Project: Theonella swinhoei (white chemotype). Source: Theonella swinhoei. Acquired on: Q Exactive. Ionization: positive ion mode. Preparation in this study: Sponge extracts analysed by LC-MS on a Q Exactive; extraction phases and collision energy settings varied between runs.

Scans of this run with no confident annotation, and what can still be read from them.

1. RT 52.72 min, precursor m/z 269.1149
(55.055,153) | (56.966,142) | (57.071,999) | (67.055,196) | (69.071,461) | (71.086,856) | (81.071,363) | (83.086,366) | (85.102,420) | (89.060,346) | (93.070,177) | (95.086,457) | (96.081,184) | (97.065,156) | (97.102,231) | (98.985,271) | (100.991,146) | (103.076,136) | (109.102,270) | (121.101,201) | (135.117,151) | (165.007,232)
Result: Fragments with one fitting formula: 135.117 C10H15+, 121.101 C9H13+, 109.102 C8H13+, 103.076 C5H11O2+, 97.102 C7H13+, 97.065 C6H9O+, 96.081 C6H10N+, 95.086 C7H11+, 93.070 C7H9+, 89.060 C4H9O2+, 85.102 C6H13+, 83.086 C6H11+, 81.071 C6H9+, 71.086 C5H11+, 69.071 C5H9+, 67.055 C5H7+, 57.071 C4H9+, 55.055 C4H7+. Often a marker: 89.060 (polyethylene glycol unit); isomers are possible.

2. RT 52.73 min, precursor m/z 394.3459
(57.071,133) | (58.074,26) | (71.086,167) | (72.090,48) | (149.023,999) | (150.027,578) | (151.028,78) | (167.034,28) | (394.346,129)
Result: Fragments with one fitting formula: 71.086 C5H11+, 57.071 C4H9+.

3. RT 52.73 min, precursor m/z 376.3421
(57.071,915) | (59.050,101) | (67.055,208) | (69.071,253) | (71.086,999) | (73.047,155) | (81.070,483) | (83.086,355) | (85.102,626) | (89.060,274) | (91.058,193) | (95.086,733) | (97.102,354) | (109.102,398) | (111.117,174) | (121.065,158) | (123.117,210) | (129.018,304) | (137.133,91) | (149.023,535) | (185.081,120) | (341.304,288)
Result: Fragments with one fitting formula: 137.133 C10H17+, 123.117 C9H15+, 121.065 C8H9O+, 111.117 C8H15+, 109.102 C8H13+, 97.102 C7H13+, 95.086 C7H11+, 89.060 C4H9O2+, 85.102 C6H13+, 83.086 C6H11+, 81.070 C6H9+, 71.086 C5H11+, 69.071 C5H9+, 67.055 C5H7+, 59.050 C3H7O+, 57.071 C4H9+. Often a marker: 89.060 (polyethylene glycol unit); isomers are possible. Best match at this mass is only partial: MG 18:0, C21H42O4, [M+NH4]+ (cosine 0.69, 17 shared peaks).

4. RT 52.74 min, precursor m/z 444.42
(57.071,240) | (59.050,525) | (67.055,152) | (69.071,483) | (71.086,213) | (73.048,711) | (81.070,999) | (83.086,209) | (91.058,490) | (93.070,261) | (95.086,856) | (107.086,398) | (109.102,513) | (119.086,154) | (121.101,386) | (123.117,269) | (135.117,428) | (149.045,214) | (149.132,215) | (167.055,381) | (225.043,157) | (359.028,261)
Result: Fragments with one fitting formula: 135.117 C10H15+, 123.117 C9H15+, 121.101 C9H13+, 119.086 C9H11+, 109.102 C8H13+, 107.086 C8H11+, 95.086 C7H11+, 93.070 C7H9+, 83.086 C6H11+, 81.070 C6H9+, 71.086 C5H11+, 69.071 C5H9+, 67.055 C5H7+, 59.050 C3H7O+, 57.071 C4H9+.

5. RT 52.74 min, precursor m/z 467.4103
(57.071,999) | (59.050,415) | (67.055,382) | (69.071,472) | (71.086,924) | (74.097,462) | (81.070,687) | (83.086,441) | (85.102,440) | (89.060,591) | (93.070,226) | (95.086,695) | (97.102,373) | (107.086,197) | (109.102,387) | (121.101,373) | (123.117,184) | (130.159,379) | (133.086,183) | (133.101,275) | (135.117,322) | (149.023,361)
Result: Fragments with one fitting formula: 135.117 C10H15+, 133.101 C10H13+, 130.159 C8H20N+, 123.117 C9H15+, 121.101 C9H13+, 109.102 C8H13+, 107.086 C8H11+, 97.102 C7H13+, 95.086 C7H11+, 93.070 C7H9+, 89.060 C4H9O2+, 85.102 C6H13+, 83.086 C6H11+, 81.070 C6H9+, 74.097 C4H12N+, 71.086 C5H11+, 69.071 C5H9+, 67.055 C5H7+, 59.050 C3H7O+, 57.071 C4H9+. Often a marker: 89.060 (polyethylene glycol unit); isomers are possible.

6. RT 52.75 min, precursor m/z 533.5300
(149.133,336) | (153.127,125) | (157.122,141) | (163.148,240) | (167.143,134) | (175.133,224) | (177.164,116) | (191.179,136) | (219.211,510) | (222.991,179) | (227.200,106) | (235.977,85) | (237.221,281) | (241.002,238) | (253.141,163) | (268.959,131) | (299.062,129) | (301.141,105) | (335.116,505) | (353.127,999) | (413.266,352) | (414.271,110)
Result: Fragments with one fitting formula: 149.133 C11H17+.

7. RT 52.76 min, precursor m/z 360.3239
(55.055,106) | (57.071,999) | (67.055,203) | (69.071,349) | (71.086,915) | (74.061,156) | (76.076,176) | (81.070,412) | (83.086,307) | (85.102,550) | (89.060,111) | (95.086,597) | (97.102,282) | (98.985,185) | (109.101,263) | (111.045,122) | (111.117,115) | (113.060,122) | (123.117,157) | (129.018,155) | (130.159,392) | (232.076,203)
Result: Fragments with one fitting formula: 130.159 C8H20N+, 123.117 C9H15+, 113.060 C6H9O2+, 111.117 C8H15+, 111.045 C6H7O2+, 109.101 C8H13+, 97.102 C7H13+, 95.086 C7H11+, 89.060 C4H9O2+, 85.102 C6H13+, 83.086 C6H11+, 81.070 C6H9+, 76.076 C3H10NO+, 74.061 C3H8NO+, 71.086 C5H11+, 69.071 C5H9+, 67.055 C5H7+.

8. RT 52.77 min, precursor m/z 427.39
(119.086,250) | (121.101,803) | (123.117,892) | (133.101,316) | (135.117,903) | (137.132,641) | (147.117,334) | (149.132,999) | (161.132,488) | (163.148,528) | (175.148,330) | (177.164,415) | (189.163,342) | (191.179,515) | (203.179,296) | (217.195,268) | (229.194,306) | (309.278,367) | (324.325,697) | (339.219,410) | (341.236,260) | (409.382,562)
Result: Fragments with one fitting formula: 163.148 C12H19+, 147.117 C11H15+, 135.117 C10H15+, 133.101 C10H13+, 123.117 C9H15+, 121.101 C9H13+, 119.086 C9H11+.

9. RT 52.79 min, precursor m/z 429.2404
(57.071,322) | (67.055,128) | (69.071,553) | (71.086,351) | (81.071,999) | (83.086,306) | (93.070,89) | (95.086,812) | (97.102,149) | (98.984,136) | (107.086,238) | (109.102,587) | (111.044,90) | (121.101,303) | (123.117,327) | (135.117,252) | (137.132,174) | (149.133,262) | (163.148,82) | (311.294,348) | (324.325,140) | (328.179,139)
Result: Fragments with one fitting formula: 149.133 C11H17+, 135.117 C10H15+, 123.117 C9H15+, 121.101 C9H13+, 111.044 C6H7O2+, 109.102 C8H13+, 107.086 C8H11+, 97.102 C7H13+, 95.086 C7H11+, 93.070 C7H9+, 83.086 C6H11+, 81.071 C6H9+, 71.086 C5H11+, 69.071 C5H9+, 57.071 C4H9+.

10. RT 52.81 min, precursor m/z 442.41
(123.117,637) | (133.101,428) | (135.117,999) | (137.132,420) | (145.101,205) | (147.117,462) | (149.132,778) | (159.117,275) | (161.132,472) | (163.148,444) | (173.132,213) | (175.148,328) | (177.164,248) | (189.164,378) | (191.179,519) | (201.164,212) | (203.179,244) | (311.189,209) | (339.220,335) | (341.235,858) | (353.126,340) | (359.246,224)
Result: Fragments with one fitting formula: 145.101 C11H13+, 137.132 C10H17+, 135.117 C10H15+, 133.101 C10H13+, 123.117 C9H15+.

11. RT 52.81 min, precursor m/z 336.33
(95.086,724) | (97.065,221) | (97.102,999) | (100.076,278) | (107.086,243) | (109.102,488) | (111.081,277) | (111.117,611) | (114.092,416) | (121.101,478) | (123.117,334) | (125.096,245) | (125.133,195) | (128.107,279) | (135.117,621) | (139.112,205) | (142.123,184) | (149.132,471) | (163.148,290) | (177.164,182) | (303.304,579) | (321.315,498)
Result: Fragments with one fitting formula: 135.117 C10H15+, 125.133 C9H17+, 125.096 C8H13O+, 123.117 C9H15+, 121.101 C9H13+, 114.092 C6H12NO+, 111.117 C8H15+, 111.081 C7H11O+, 109.102 C8H13+, 107.086 C8H11+, 100.076 C5H10NO+, 97.102 C7H13+, 97.065 C6H9O+, 95.086 C7H11+.

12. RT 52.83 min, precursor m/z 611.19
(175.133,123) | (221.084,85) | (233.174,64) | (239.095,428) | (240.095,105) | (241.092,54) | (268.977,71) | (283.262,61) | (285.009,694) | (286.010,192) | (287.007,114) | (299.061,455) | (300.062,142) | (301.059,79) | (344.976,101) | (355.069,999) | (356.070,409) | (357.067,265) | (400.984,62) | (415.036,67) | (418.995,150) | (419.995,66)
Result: Likely siloxane background ion.

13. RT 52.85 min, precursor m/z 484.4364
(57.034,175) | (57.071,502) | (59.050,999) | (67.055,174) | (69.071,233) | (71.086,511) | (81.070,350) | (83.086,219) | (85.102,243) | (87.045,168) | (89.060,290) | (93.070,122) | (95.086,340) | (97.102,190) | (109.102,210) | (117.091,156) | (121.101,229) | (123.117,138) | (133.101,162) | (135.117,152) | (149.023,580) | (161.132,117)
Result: Fragments with one fitting formula: 135.117 C10H15+, 133.101 C10H13+, 123.117 C9H15+, 121.101 C9H13+, 117.091 C6H13O2+, 109.102 C8H13+, 97.102 C7H13+, 95.086 C7H11+, 93.070 C7H9+, 89.060 C4H9O2+, 87.045 C4H7O2+, 85.102 C6H13+, 83.086 C6H11+, 81.070 C6H9+, 71.086 C5H11+, 69.071 C5H9+, 67.055 C5H7+, 59.050 C3H7O+, 57.071 C4H9+, 57.034 C3H5O+. Often a marker: 89.060 (polyethylene glycol unit); isomers are possible.

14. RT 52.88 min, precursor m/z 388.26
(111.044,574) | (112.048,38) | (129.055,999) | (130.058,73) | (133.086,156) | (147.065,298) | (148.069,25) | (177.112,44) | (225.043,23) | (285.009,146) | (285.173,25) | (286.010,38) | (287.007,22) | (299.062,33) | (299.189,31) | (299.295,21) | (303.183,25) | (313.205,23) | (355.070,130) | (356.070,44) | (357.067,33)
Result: Fragments with one fitting formula: 129.055 C6H9O3+, 111.044 C6H7O2+.

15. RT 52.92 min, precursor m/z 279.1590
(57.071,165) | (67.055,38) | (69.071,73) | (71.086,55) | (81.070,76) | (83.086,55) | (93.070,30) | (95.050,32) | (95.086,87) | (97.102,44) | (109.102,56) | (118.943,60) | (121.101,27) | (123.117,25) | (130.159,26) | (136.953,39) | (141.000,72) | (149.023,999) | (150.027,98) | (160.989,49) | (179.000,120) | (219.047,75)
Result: Fragments with one fitting formula: 109.102 C8H13+, 95.086 C7H11+, 83.086 C6H11+, 81.070 C6H9+, 71.086 C5H11+, 69.071 C5H9+, 57.071 C4H9+.
